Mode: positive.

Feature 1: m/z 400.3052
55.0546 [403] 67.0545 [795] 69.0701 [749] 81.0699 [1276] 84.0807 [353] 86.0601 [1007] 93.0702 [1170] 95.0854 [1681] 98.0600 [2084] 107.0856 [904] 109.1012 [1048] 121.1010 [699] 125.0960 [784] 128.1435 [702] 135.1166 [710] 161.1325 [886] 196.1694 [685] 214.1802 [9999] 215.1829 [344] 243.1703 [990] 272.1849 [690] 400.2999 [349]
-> Best ion formula, uncertain: C22H42NO5+. Retention 279 s.
Peaks: 55.0546 = C4H7+; 67.0545 = C5H7+; 69.0701 = C5H9+; 81.0699 = C6H9+; 86.0601 = C4H8NO+; 93.0702 = C7H9+; 95.0854 = C7H11+; 98.0600 = C5H8NO+; 107.0856 = C8H11+; 109.1012 = C8H13+; 121.1010 = C9H13+; 125.0960 = C8H13O+; 128.1435 = C8H18N+; 135.1166 = C10H15+; 161.1325 = C12H17+; 196.1694 = C12H22NO+; 214.1802 = C12H24NO2+; 272.1849 = C14H26NO4+

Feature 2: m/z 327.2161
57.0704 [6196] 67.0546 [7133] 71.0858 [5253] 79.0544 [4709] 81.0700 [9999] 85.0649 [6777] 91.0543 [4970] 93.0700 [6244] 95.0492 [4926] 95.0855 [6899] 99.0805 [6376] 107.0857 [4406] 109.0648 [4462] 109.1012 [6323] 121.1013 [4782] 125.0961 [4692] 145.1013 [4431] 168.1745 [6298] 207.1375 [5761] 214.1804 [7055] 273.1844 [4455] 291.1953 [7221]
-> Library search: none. Formula: undetermined. Precursor loses 2 H2O to 291.1953, 3 H2O to 273.1844. Fragments with one fitting formula: 168.1745 C11H22N+, 145.1013 C11H13+, 125.0961 C8H13O+, 121.1013 C9H13+, 109.1012 C8H13+, 109.0648 C7H9O+, 107.0857 C8H11+, 99.0805 C6H11O+, 95.0855 C7H11+, 95.0492 C6H7O+, 93.0700 C7H9+, 91.0543 C7H7+, 85.0649 C5H9O+, 81.0700 C6H9+, 79.0544 C6H7+, 71.0858 C5H11+, 67.0546 C5H7+, 57.0704 C4H9+. Retention 279 s.

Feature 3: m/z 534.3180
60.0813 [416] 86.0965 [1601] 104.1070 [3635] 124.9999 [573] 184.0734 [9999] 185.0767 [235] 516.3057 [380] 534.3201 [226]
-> Probably PC 18:2, C26H48NO8P, as [M+H]+. Retention 280 s.
Peaks: 60.0813 = C3H10N+; 86.0965 = C5H12N+; 104.1070 = C5H14NO+; 124.9999 = C2H6O4P+; 184.0734 = C5H15NO4P+; 534.3201 = precursor

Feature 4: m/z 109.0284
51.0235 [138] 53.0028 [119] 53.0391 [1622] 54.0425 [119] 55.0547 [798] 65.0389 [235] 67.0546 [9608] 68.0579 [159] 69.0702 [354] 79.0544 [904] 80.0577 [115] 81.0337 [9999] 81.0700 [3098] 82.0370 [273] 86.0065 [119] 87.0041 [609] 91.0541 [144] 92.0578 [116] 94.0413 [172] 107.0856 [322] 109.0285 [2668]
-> Tentatively 5-Hydroxymethyl-2-furancarboxaldehyde, O=Cc1ccc(CO)o1 or a related isomer (C6H6O3, [M+H-H2O]+). Retention 280 s.

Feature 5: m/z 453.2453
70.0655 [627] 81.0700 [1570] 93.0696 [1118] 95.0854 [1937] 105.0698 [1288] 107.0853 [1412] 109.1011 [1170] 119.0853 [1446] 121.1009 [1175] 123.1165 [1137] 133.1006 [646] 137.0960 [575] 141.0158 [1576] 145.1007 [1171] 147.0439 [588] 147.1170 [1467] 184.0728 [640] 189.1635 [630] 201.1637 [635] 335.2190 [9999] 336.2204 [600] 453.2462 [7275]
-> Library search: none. Formula candidates: C22H38NaO8+, score 0.19. Fragments with one fitting formula: 147.1170 C11H15+, 145.1007 C11H13+, 137.0960 C9H13O+, 133.1006 C10H13+, 123.1165 C9H15+, 121.1009 C9H13+, 119.0853 C9H11+, 109.1011 C8H13+, 107.0853 C8H11+, 105.0698 C8H9+, 95.0854 C7H11+, 93.0696 C7H9+, 81.0700 C6H9+, 70.0655 C4H8N+. Retention 282 s.

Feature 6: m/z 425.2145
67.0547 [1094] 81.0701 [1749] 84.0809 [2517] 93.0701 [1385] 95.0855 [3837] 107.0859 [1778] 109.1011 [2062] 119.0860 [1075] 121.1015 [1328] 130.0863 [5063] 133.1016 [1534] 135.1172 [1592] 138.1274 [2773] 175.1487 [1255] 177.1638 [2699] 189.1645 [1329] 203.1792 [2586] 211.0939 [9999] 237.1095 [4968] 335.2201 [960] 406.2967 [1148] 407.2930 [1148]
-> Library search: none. Formula: undetermined. Fragments with one fitting formula: 138.1274 C9H16N+, 135.1172 C10H15+, 133.1016 C10H13+, 130.0863 C6H12NO2+, 121.1015 C9H13+, 119.0860 C9H11+, 109.1011 C8H13+, 107.0859 C8H11+, 95.0855 C7H11+, 93.0701 C7H9+, 84.0809 C5H10N+, 81.0701 C6H9+, 67.0547 C5H7+. Retention 283 s.

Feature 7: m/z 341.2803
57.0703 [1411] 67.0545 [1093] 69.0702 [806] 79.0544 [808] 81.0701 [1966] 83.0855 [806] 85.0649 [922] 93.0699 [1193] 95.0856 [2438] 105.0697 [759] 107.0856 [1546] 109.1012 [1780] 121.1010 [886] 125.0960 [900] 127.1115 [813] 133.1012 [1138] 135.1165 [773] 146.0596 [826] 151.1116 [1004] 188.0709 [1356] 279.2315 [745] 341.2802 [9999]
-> Best ion formula, uncertain: C19H37N2O3+. This scan alone may not settle the call. Retention 283 s.
Peaks: 57.0703 = C4H9+; 67.0545 = C5H7+; 69.0702 = C5H9+; 79.0544 = C6H7+; 81.0701 = C6H9+; 83.0855 = C6H11+; 85.0649 = C5H9O+; 93.0699 = C7H9+; 95.0856 = C7H11+; 105.0697 = C8H9+; 107.0856 = C8H11+; 109.1012 = C8H13+; 121.1010 = C9H13+; 125.0960 = C8H13O+; 127.1115 = C8H15O+; 133.1012 = C10H13+; 135.1165 = C10H15+; 146.0596 = C9H8NO+; 151.1116 = C10H15O+; 279.2315 = C18H31O2+; 341.2802 = precursor

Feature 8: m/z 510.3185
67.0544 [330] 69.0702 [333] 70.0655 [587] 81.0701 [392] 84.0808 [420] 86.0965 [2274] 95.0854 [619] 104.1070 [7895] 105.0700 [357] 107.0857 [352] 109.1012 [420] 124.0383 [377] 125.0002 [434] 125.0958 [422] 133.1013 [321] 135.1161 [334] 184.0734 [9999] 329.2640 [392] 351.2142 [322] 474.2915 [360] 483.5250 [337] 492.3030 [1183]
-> A weak lead: LPC 16:1;O, C24H48NO8P, [M+H]+. Retention 284 s.
Peaks: 70.0655 = C4H8N+; 84.0808 = C5H10N+; 86.0965 = C5H12N+; 95.0854 = C7H11+; 104.1070 = C5H14NO+; 109.1012 = C8H13+; 125.0002 = C2H6O4P+; 125.0958 = C8H13O+; 184.0734 = C5H15NO4P+

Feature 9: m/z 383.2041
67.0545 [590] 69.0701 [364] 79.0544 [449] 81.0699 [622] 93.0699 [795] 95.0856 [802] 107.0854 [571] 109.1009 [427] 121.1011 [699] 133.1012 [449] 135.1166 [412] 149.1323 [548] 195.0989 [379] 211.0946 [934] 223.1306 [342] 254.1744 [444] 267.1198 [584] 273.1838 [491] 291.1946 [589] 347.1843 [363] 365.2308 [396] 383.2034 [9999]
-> Best ion formula, uncertain: C18H32NaO7+. Another ion of the same compound would help confirm this. Retention 284 s.
Peaks: 67.0545 = C5H7+; 69.0701 = C5H9+; 79.0544 = C6H7+; 81.0699 = C6H9+; 93.0699 = C7H9+; 95.0856 = C7H11+; 107.0854 = C8H11+; 109.1009 = C8H13+; 121.1011 = C9H13+; 133.1012 = C10H13+; 135.1166 = C10H15+; 149.1323 = C11H17+; 195.0989 = C9H16NaO3+; 211.0946 = C9H16NaO4+; 223.1306 = C11H20NaO3+; 267.1198 = C12H20NaO5+; 291.1946 = C18H27O3+; 383.2034 = precursor

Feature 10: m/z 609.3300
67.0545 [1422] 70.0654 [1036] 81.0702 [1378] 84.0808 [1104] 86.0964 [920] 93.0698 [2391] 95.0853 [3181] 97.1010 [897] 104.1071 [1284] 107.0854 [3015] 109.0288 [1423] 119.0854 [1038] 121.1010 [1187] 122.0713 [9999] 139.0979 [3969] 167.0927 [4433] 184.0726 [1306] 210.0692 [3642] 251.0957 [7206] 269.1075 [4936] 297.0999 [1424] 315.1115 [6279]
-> Best ion formula, uncertain: C33H45N4O7+. This scan alone may not settle the call. Retention 285 s.
Peaks: 67.0545 = C5H7+; 70.0654 = C4H8N+; 81.0702 = C6H9+; 84.0808 = C5H10N+; 86.0964 = C5H12N+; 93.0698 = C7H9+; 95.0853 = C7H11+; 97.1010 = C7H13+; 104.1071 = C5H14NO+; 107.0854 = C8H11+; 109.0288 = C6H5O2+; 119.0854 = C9H11+; 121.1010 = C9H13+; 122.0713 = C6H8N3+; 139.0979 = C6H11N4+; 167.0927 = C7H11N4O+; 184.0726 = C9H12O4+•; 269.1075 = C19H13N2+; 297.0999 = C17H15NO4+•; 315.1115 = C20H15N2O2+

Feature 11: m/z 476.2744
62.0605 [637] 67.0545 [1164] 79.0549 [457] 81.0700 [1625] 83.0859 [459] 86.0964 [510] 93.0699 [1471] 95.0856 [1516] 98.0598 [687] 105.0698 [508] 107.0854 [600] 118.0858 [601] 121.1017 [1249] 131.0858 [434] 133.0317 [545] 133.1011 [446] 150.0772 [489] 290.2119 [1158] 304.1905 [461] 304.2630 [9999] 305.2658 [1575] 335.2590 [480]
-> Tentatively GP-NAE 18:3, CCC=CCC=CCC=CCCCCCCCC(=O)NCCOP(=O)(O)OCC(O)CO or a related isomer (C23H42NO7P, [M+H]+). Retention 286 s.
Possible structures for C23H42NO7P [M+H]+ (probability): GP-NAE 18:3, CCC=CCC=CCC=CCCCCCCCC(=O)NCCOP(=O)(O)OCC(O)CO (39%); not listed (61%)
Peaks: 62.0605 = C2H8NO+; 67.0545 = C5H7+; 79.0549 = C6H7+; 81.0700 = C6H9+; 83.0859 = C6H11+; 86.0964 = C5H12N+; 93.0699 = C7H9+; 95.0856 = C7H11+; 98.0598 = C5H8NO+; 105.0698 = C8H9+; 107.0854 = C8H11+; 118.0858 = C5H12NO2+; 121.1017 = C9H13+; 131.0858 = C10H11+; 133.1011 = C10H13+; 290.2119 = C18H28NO2+; 304.2630 = C20H34NO+; 335.2590 = C21H35O3+

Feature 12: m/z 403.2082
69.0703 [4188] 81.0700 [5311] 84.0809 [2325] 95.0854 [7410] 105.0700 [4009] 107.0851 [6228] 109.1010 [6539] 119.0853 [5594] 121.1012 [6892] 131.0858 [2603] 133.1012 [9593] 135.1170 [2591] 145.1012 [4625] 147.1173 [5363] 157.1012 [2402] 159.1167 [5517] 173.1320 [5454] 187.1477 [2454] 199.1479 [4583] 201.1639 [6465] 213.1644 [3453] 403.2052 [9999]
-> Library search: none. Formula candidates: C18H31N2O8+, score 0.12. Fragments with one fitting formula: 173.1320 C13H17+, 159.1167 C12H15+, 157.1012 C12H13+, 147.1173 C11H15+, 145.1012 C11H13+, 135.1170 C10H15+, 133.1012 C10H13+, 131.0858 C10H11+, 121.1012 C9H13+, 119.0853 C9H11+, 109.1010 C8H13+, 107.0851 C8H11+, 105.0700 C8H9+, 95.0854 C7H11+, 84.0809 C5H10N+, 81.0700 C6H9+, 69.0703 C5H9+. Retention 286 s.

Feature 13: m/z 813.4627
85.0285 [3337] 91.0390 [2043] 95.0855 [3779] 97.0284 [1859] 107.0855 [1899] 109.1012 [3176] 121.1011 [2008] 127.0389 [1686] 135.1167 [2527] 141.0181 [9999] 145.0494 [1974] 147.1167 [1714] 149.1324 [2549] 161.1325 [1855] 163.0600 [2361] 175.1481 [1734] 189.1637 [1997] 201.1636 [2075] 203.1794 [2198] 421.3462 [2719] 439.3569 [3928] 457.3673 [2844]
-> Tentatively Kudzusaponin SA1, CC1(C)CC2C3=CCC4C5(C)CCC(OC6OC(C(=O)O)C(O)C(O)C6OC6OC(CO)C(O)C(O)C6O)C(C)(CO)C5CCC4(C)C3(C)CCC2(C)C(O)C1O or a related isomer (C42H68O15, [M+H]+). Retention 286 s.
Possible structures for C42H68O15 [M+H]+ (probability): Kudzusaponin SA1, CC1(C)CC2C3=CCC4C5(C)CCC(OC6OC(C(=O)O)C(O)C(O)C6OC6OC(CO)C(O)C(O)C6O)C(C)(CO)C5CCC4(C)C3(C)CCC2(C)C(O)C1O (9%); CC1(CO)CCC2(CO)C(O)CC3(C)C(=CCC4C5(C)CCC(OC6OC(C(=O)O)C(O)C(OC7OC(CO)C(O)C(O)C7O)C6O)C(C)(C)C5CCC43C)C2C1 (5%); not listed (86%)
Peaks: 85.0285 = C4H5O2+; 91.0390 = C3H7O3+; 95.0855 = C7H11+; 97.0284 = C5H5O2+; 107.0855 = C8H11+; 109.1012 = C8H13+; 121.1011 = C9H13+; 127.0389 = C6H7O3+; 135.1167 = C10H15+; 141.0181 = C6H5O4+; 145.0494 = C6H9O4+; 147.1167 = C11H15+; 149.1324 = C11H17+; 161.1325 = C12H17+; 163.0600 = C6H11O5+; 175.1481 = C13H19+; 189.1637 = C14H21+; 201.1636 = C15H21+; 203.1794 = C15H23+; 421.3462 = C30H45O+; 439.3569 = C30H47O2+; 457.3673 = C30H49O3+

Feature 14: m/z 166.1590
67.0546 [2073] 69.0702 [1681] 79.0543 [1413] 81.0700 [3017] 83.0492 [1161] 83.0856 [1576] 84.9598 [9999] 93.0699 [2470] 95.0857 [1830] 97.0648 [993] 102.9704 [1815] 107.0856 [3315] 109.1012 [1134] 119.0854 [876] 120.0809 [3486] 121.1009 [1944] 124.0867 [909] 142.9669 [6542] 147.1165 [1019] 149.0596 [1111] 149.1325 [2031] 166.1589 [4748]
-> Best ion formula, uncertain: C11H20N+. Retention 286 s.

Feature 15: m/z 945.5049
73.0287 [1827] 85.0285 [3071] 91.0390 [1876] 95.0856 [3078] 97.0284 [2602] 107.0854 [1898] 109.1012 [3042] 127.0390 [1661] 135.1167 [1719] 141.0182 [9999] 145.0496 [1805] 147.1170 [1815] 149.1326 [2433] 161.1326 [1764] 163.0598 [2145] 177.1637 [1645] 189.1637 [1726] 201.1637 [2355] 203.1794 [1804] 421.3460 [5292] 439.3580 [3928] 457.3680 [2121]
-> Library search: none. Formula: undetermined. Fragments with one fitting formula: 161.1326 C12H17+, 149.1326 C11H17+, 147.1170 C11H15+, 145.0496 C6H9O4+, 141.0182 C6H5O4+, 135.1167 C10H15+, 127.0390 C6H7O3+, 109.1012 C8H13+, 107.0854 C8H11+, 97.0284 C5H5O2+, 95.0856 C7H11+, 91.0390 C3H7O3+, 85.0285 C4H5O2+, 73.0287 C3H5O2+. Retention 287 s.

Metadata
Source given for the study: C57BL/6N
Mass spectrometer: Q Exactive
Preparation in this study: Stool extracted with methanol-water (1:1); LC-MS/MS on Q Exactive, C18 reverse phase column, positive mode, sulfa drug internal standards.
This injection: latitude and longitude as deposited: 42.06 N, 87.67 W; time: surgery; extract: methanol-water (1:1); material: control food; method: C18 reverse phase, positive mode, Q Exactive
Data set: ONR Primary - Stool
